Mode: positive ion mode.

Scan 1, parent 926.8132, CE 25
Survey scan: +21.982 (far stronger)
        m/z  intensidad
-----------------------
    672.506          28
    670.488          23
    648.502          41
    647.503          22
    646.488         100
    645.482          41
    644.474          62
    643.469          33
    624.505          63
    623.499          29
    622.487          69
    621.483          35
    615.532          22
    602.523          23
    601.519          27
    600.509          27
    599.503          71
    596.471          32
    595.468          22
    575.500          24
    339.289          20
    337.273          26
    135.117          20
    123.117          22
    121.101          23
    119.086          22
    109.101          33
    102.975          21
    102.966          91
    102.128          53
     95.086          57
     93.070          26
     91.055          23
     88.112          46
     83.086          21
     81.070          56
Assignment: Ion formula probably C59H108NO6+. A better scan would help confirm this. Retention 15.8 min.

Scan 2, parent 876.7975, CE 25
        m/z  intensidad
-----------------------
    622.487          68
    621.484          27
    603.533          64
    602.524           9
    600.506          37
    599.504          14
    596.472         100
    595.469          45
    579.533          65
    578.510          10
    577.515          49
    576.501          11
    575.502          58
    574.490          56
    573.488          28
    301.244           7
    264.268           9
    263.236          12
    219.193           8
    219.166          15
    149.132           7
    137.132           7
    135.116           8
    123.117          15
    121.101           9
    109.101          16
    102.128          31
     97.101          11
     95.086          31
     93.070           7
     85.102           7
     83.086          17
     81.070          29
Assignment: Composition C55H106NO6+; not identified further. The spectrum may be mixed. Retention 15.8 min.

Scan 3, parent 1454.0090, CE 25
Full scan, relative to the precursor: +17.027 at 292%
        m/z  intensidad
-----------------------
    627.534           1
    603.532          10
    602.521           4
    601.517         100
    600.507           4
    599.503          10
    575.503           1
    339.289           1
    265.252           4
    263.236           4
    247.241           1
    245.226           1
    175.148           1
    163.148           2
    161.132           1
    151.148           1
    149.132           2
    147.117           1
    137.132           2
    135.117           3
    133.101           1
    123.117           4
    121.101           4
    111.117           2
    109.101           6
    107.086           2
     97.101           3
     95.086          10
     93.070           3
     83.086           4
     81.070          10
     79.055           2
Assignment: Composition C81H147O17P2+; not identified further. Some main peaks are unassigned, so the spectrum may be mixed. Retention 15.8 min.

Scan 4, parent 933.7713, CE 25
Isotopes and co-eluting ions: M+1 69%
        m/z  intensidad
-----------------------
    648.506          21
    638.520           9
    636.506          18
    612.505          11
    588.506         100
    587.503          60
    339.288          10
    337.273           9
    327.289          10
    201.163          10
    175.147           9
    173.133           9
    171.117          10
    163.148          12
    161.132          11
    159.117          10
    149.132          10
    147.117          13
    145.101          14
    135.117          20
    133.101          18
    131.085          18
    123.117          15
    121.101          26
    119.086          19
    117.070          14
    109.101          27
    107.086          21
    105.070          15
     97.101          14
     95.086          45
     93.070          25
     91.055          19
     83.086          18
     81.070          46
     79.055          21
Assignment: By mass alone: 173.133 C13H17+, 171.117 C13H15+, 163.148 C12H19+, 159.117 C12H15+, 149.132 C11H17+, 147.117 C11H15+, 145.101 C11H13+, 135.117 C10H15+, 133.101 C10H13+, 131.085 C10H11+, 123.117 C9H15+, 121.101 C9H13+, 119.086 C9H11+, 117.070 C9H9+, 109.101 C8H13+, 107.086 C8H11+, 105.070 C8H9+, 97.101 C7H13+, 95.086 C7H11+, 93.070 C7H9+, 91.055 C7H7+, 83.086 C6H11+, 81.070 C6H9+, 79.055 C6H7+. No formula scored well. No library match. Retention 15.9 min.

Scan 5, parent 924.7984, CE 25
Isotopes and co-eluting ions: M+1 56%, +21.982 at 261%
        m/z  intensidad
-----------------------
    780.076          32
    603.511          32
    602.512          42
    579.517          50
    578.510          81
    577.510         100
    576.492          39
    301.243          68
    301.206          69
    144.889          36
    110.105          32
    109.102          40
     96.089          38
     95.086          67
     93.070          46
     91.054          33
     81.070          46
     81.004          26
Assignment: Ion formula probably C59H106NO6+. Retention 15.9 min.

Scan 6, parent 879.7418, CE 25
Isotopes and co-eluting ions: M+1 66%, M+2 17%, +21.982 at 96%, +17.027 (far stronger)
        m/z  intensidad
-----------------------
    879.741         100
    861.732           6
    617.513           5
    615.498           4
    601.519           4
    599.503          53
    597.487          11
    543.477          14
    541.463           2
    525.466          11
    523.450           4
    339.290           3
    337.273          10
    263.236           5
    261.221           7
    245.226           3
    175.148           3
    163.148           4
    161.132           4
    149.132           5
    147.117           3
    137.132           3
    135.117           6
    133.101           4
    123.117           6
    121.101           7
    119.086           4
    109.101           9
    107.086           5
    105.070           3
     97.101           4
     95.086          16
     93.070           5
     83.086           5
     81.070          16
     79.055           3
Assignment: Ion formula probably C57H99O6+. Retention 15.9 min.
Assigned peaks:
m/z 79.055 C6H7+
m/z 81.070 C6H9+
m/z 83.086 C6H11+
m/z 93.070 C7H9+
m/z 95.086 C7H11+
m/z 97.101 C7H13+
m/z 105.070 C8H9+
m/z 107.086 C8H11+
m/z 109.101 C8H13+
m/z 119.086 C9H11+
m/z 121.101 C9H13+
m/z 123.117 C9H15+
m/z 133.101 C10H13+
m/z 135.117 C10H15+
m/z 137.132 C10H17+
m/z 147.117 C11H15+
m/z 149.132 C11H17+
m/z 161.132 C12H17+
m/z 163.148 C12H19+
m/z 175.148 C13H19+
m/z 245.226 C18H29+
m/z 261.221 C18H29O+
m/z 263.236 C18H31O+
m/z 337.273 C21H37O3+
m/z 339.290 C21H39O3+
m/z 523.450 C36H59O2+
m/z 525.466 C36H61O2+
m/z 541.463 C36H61O3+
m/z 543.477 C36H63O3+
m/z 597.487 C39H65O4+
m/z 599.503 C39H67O4+
m/z 601.519 C39H69O4+
m/z 615.498 C39H67O5+
m/z 617.513 C39H69O5+
m/z 861.732 C57H97O5+
m/z 879.741 precursor

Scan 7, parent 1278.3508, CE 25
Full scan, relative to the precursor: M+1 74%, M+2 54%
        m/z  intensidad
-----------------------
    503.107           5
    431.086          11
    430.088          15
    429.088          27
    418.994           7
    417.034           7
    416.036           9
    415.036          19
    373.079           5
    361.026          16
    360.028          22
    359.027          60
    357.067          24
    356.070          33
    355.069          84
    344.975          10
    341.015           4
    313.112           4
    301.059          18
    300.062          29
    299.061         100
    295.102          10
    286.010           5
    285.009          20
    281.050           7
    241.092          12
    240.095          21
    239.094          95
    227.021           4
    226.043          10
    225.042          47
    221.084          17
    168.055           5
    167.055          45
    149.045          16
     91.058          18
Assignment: Likely siloxane background ion. Retention 15.9 min.

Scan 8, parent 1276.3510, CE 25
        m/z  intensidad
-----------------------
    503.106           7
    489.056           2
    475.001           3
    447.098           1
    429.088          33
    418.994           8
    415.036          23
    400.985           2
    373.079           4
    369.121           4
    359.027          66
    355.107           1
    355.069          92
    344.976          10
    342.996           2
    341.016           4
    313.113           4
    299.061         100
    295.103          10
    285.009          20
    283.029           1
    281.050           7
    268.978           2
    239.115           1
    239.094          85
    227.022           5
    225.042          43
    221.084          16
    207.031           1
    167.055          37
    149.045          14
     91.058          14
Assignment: Likely siloxane background ion. Retention 15.9 min.

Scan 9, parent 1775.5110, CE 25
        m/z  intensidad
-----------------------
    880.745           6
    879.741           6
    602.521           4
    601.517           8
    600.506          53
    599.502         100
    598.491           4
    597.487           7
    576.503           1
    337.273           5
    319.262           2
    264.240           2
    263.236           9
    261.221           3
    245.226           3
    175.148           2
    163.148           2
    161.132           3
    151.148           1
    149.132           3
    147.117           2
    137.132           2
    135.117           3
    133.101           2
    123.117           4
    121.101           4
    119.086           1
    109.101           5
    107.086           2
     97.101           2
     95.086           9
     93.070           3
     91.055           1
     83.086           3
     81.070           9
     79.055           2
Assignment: Composition C114H200NO12+; not identified further. Another ion of the same compound would help confirm this. Some main peaks are unassigned, so the spectrum may be mixed. Retention 15.9 min.

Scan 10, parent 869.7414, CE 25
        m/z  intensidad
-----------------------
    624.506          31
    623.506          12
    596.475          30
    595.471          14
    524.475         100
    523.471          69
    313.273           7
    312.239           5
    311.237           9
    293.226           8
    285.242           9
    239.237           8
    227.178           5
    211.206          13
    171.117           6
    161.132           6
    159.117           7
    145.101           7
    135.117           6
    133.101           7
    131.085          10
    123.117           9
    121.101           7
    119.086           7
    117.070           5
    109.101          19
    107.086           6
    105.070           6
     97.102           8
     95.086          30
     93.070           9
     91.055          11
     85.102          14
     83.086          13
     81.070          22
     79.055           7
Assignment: Composition C55H98NO6+; not identified further. Likely class: Glycerolipids. The selected precursor is its M+1 isotope peak. Retention 15.9 min.

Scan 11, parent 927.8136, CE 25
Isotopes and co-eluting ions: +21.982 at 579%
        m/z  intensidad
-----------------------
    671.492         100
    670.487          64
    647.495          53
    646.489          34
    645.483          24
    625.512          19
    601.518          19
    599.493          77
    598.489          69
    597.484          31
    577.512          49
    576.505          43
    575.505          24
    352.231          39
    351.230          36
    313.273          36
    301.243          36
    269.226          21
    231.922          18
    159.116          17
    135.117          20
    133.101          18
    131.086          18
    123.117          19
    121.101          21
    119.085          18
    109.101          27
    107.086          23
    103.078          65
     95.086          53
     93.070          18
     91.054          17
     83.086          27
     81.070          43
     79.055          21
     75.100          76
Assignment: Ion formula probably C59H108NO6+. The selected precursor is its M+1 isotope peak. Retention 15.9 min.

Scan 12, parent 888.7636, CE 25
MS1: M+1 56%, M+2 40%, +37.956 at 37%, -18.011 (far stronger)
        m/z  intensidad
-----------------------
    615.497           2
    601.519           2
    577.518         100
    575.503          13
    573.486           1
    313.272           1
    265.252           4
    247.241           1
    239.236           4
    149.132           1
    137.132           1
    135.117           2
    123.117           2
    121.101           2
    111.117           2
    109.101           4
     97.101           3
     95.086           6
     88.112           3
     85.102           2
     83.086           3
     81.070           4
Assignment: Ion formula probably C55H102NO7+. Retention 15.9 min.
Assigned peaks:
m/z 81.070 C6H9+
m/z 95.086 C7H11+
m/z 109.101 C8H13+
m/z 575.503 C37H67O4+
m/z 577.518 C37H69O4+

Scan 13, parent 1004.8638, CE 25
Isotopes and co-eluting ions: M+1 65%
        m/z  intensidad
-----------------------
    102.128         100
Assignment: Ion formula probably C65H114NO6+. A better scan would help confirm this. Retention 15.9 min.

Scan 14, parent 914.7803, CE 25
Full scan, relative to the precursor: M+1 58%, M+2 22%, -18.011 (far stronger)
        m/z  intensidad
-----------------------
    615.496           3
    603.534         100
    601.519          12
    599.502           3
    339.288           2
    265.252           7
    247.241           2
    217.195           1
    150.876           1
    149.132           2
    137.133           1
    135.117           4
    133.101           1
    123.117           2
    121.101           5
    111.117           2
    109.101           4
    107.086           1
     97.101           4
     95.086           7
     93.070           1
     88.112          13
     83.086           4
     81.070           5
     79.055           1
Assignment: Ion formula probably C57H104NO7+. Retention 15.9 min.
Assigned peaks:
m/z 81.070 C6H9+
m/z 95.086 C7H11+
m/z 121.101 C9H13+
m/z 135.117 C10H15+
m/z 265.252 C18H33O+
m/z 601.519 C39H69O4+
m/z 603.534 C39H71O4+

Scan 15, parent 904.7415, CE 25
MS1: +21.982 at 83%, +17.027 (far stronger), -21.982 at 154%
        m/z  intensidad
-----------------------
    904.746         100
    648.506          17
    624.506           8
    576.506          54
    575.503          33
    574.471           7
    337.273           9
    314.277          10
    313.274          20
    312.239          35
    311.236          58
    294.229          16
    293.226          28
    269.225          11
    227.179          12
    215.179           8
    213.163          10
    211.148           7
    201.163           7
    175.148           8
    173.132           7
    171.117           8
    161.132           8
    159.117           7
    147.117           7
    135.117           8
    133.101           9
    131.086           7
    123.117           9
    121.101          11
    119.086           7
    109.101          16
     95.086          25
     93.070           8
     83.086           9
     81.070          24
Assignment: Ion formula probably C59H99O6+. Retention 16.0 min.

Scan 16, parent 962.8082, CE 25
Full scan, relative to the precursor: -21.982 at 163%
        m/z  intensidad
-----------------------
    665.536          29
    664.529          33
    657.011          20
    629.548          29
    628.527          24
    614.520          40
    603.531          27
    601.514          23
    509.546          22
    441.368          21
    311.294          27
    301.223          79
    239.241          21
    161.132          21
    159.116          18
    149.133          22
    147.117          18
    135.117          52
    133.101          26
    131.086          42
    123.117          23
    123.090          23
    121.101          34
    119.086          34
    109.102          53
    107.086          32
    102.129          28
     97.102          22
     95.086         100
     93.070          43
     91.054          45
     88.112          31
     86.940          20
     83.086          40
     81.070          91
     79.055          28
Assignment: By mass alone: 161.132 C12H17+, 149.133 C11H17+, 147.117 C11H15+, 135.117 C10H15+, 133.101 C10H13+, 131.086 C10H11+, 123.117 C9H15+, 121.101 C9H13+, 119.086 C9H11+, 109.102 C8H13+, 107.086 C8H11+, 102.129 C6H16N+, 97.102 C7H13+, 95.086 C7H11+, 93.070 C7H9+, 91.054 C7H7+, 88.112 C5H14N+, 83.086 C6H11+, 81.070 C6H9+, 79.055 C6H7+. No formula scored well. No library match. Retention 16.0 min.

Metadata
MS platform: Thermo Q Exactive Plus Orbitrap
Sample metadata: run type: pooled QC; method: positive mode, reversed phase C18; chromatography: Reversed phase; ACQUITY UPLC CSH C18 (100 x 2.1mm,1.7um); material: Liver
Dataset: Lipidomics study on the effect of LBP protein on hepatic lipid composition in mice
